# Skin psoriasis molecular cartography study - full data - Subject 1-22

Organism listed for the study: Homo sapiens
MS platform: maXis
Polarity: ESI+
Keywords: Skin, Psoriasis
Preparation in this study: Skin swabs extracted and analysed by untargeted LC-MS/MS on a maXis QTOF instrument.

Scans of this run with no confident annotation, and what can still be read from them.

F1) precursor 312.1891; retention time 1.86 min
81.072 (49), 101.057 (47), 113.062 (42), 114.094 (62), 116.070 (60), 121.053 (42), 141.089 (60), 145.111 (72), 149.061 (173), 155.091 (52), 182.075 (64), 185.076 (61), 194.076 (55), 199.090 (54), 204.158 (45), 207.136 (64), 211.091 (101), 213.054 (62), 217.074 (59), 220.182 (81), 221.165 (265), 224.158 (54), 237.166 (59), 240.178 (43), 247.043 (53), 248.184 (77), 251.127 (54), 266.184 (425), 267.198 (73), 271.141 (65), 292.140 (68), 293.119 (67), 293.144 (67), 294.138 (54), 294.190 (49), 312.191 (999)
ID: Precursor loses CH2O2 to 266.184. Fragments with one fitting formula: 116.070 C5H10NO2+. No formula scored well. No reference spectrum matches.

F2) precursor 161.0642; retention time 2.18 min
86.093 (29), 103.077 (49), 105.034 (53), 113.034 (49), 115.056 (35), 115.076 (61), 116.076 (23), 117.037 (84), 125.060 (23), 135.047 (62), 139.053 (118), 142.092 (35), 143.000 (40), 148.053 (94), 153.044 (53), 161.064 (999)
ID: Fragments with one fitting formula: 115.076 C6H11O2+, 113.034 C4H5N2O2+. No formula scored well. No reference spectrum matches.

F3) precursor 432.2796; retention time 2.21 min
89.060 (74, C4H9O2+), 127.040 (38), 133.085 (221, C6H13O3+), 135.095 (43), 149.093 (45), 162.070 (37), 176.095 (51), 177.114 (195, C11H15NO+•), 199.071 (42), 203.139 (75), 216.159 (50, C11H22NO3+), 221.147 (65), 230.022 (36), 235.092 (55), 253.144 (38), 263.127 (35), 283.168 (51), 295.981 (35), 310.201 (36), 328.201 (39), 330.143 (35), 345.063 (51), 359.126 (41), 371.144 (50), 372.241 (54), 374.335 (49), 398.318 (40), 401.149 (57), 404.097 (36), 415.254 (999, C18H39O10+ loss of NH3), 416.256 (286), 421.926 (45), 423.220 (37), 430.210 (34), 430.287 (82), 432.277 (472, C18H42NO10+ (precursor))
ID: [M+NH4]+ of C18H38O10, probably Nonaethylene glycol, OCCOCCOCCOCCOCCOCCOCCOCCOCCO. This scan alone may not settle the call. Estimated probability 0.81.
Structure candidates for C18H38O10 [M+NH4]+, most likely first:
Nonaethylene glycol, OCCOCCOCCOCCOCCOCCOCCOCCOCCO: 0.81
something else: 0.19

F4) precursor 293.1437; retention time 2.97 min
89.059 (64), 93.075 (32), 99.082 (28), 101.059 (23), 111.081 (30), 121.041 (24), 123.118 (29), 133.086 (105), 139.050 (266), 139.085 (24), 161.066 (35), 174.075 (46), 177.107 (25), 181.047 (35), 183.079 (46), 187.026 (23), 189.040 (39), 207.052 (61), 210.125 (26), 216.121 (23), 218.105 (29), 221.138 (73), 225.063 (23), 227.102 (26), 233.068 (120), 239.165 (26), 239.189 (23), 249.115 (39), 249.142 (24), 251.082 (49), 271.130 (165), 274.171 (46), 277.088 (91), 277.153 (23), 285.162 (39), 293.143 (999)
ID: Fragments with one fitting formula: 123.118 C9H15+, 111.081 C7H11O+, 89.059 C4H9O2+. No formula scored well. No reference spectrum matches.

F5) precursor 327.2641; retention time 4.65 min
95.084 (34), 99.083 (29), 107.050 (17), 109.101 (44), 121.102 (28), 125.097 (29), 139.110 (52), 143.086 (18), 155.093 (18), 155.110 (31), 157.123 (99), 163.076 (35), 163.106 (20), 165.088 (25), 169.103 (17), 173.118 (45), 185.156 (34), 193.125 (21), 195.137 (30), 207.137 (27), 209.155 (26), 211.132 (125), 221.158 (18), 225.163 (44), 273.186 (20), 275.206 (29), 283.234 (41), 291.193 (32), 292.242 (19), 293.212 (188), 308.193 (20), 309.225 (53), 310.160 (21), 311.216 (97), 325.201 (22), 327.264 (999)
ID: Fragments with one fitting formula: 163.106 C6H15N2O3+, 157.123 C9H17O2+, 125.097 C8H13O+, 121.102 C9H13+, 109.101 C8H13+, 107.050 C7H7O+. Ranked ion formulas (unconfirmed): C18H35N2O3+ (score 0.19, explains 40%). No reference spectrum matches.

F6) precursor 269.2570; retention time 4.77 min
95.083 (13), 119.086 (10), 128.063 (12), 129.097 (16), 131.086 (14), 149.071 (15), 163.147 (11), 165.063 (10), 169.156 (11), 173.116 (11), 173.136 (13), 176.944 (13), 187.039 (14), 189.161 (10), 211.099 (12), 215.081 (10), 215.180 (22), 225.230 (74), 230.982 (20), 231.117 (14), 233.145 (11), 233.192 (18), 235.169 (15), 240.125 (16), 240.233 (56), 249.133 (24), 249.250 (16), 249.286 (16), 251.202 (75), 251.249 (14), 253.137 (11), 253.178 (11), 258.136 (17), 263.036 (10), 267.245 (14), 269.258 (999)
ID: Precursor loses HF to 249.250. No formula scored well. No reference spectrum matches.

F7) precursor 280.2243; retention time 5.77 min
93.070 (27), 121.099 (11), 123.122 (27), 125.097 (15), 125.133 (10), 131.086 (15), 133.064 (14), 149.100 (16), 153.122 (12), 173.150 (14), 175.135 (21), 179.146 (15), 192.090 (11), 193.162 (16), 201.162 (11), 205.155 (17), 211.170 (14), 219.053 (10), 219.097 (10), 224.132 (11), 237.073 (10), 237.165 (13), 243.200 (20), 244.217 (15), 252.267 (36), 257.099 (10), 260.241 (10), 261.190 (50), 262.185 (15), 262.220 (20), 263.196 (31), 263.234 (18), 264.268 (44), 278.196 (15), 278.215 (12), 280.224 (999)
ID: Composition C15H31NNaO2+; not identified further. Another ion of the same compound would help confirm this.

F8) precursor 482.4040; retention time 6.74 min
89.060 (50), 99.117 (25), 117.091 (31), 131.071 (59, C6H11O3+), 133.089 (131), 134.089 (20), 157.122 (26), 173.135 (25), 177.112 (111), 227.206 (22), 239.148 (58, C10H23O6+), 271.263 (50), 283.175 (257, C12H27O7+), 284.183 (32), 315.302 (32), 399.305 (35), 400.316 (21), 429.248 (25), 463.362 (61), 465.380 (999, C25H53O7+ loss of NH3), 466.381 (301), 467.388 (45), 480.338 (26), 482.405 (785, C25H56NO7+ (precursor))
ID: Ion C25H56NO7+, likely [M+NH4]+ of C25H52O7; structure open. Likely class: Organooxygen compounds. Estimated probability 0.87.
Structure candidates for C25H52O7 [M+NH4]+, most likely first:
CCCCCCCCCCCCCOCCOCCOCCOCCOCCOCCO: 0.33
CC(C)CCCCCCCCCCOCCOCCOCCOCCOCCOCCO: 0.15
something else: 0.52

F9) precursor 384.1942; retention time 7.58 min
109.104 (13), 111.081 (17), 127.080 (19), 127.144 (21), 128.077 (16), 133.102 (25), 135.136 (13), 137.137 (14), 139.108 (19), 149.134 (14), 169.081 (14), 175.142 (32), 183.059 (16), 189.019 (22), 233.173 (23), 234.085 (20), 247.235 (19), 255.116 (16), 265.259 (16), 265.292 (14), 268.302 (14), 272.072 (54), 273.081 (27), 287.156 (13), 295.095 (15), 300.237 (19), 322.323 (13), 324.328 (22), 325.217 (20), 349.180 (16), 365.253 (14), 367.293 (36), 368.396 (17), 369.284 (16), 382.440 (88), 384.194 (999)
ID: Best ion formula, uncertain: C24H27NNaO2+. Another ion of the same compound would help confirm this.

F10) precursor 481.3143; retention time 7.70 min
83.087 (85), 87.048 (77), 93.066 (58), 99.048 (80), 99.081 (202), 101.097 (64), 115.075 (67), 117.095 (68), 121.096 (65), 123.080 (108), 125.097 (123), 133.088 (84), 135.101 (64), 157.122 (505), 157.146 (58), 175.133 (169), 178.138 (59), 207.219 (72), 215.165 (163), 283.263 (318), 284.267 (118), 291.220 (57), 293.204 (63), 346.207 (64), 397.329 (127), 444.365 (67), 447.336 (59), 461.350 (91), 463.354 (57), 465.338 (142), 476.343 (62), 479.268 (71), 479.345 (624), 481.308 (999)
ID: Fragments with one fitting formula: 135.101 C6H15O3+, 125.097 C8H13O+, 121.096 C4H13N2O2+, 101.097 C6H13O+. No formula scored well. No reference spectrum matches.

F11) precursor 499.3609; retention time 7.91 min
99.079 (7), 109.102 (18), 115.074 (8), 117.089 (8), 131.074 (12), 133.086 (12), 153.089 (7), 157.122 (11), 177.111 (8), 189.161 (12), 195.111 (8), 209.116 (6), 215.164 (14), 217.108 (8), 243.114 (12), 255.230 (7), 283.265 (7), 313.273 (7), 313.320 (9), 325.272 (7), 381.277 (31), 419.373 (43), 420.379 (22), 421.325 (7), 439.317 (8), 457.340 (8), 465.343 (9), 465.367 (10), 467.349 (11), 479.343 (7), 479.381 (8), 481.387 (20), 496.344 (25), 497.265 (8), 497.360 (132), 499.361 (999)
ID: Fragments with one fitting formula: 133.086 C6H13O3+, 109.102 C8H13+. No formula scored well. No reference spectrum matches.
